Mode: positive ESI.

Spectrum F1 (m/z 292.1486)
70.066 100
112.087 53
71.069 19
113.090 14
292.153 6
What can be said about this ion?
Fragments with one fitting formula: 112.087 C5H10N3+, 70.066 C4H8N+. Possible markers: 70.066 (proline immonium). Observed at 2.3 min.

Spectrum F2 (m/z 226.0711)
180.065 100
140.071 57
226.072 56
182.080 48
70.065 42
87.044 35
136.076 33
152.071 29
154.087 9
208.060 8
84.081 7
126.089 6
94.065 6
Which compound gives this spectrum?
Precursor loses CH2O2 to 180.065, C2H2O3 to 152.071, C3H2O3 to 140.071. C10H12NO5+; most likely C10H11NO5 as [M+H]+. No structure assigned. Observed at 0.7 min.

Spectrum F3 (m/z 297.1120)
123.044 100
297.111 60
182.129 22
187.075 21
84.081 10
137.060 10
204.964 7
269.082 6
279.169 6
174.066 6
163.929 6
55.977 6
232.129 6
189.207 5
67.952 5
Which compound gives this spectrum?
Fragments with one fitting formula: 137.060 C8H9O2+, 123.044 C7H7O2+, 84.081 C5H10N+. Observed at 2.4 min.

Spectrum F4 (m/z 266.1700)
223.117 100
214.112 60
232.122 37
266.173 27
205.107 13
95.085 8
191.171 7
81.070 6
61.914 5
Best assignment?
Fragments with one fitting formula: 95.085 C7H11+, 81.070 C6H9+. Observed at 4.3 min.

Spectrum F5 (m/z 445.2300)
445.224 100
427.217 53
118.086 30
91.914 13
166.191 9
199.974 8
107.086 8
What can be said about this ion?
Fragments with one fitting formula: 118.086 C5H12NO2+, 107.086 C8H11+. Observed at 4.6 min.

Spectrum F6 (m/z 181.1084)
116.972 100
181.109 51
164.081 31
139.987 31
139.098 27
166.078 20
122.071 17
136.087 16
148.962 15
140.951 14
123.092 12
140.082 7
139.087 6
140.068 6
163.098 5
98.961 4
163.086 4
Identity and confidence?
Precursor loses NH3 to 164.081, C2H2O to 139.098, CH3NO to 136.087. Best ion formula, uncertain: C8H13N4O+. Another ion of the same compound would help confirm this. Observed at 11.8 min.

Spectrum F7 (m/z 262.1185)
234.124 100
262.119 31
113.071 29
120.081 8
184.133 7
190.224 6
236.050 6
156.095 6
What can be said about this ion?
Precursor loses CO to 234.124. C13H16N3O3+; most likely C13H15N3O3 as [M+H]+. No structure assigned. Observed at 2.2 min.
Candidates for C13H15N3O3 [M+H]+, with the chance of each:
Imazapyr, CC(C)C1(C)NC(c2ncccc2C(=O)O)=NC1=O 0.11
not listed 0.89

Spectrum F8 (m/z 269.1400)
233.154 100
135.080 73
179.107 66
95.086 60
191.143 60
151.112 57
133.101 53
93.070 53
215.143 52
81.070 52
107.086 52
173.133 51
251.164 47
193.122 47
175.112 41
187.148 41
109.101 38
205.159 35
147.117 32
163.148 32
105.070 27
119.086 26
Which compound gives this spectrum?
Fragments with one fitting formula: 173.133 C13H17+, 151.112 C10H15O+, 135.080 C9H11O+, 133.101 C10H13+, 107.086 C8H11+, 95.086 C7H11+, 93.070 C7H9+, 81.070 C6H9+. Observed at 2.3 min.

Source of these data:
Organism: Mus musculus
Acquired on: Q Exactive
Material: feces
Time: day -1
Method: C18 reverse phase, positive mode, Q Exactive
Strain: C57BL/6N
Setting: chronic disruption of rhythms
Social defeat: SD
Latitude and longitude as deposited: 40.10 N, 107.25 W
Treatment: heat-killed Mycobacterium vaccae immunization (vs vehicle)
Project: ONR Primary - Stool
Tags: GNPS, stool, sleep, metabolomics
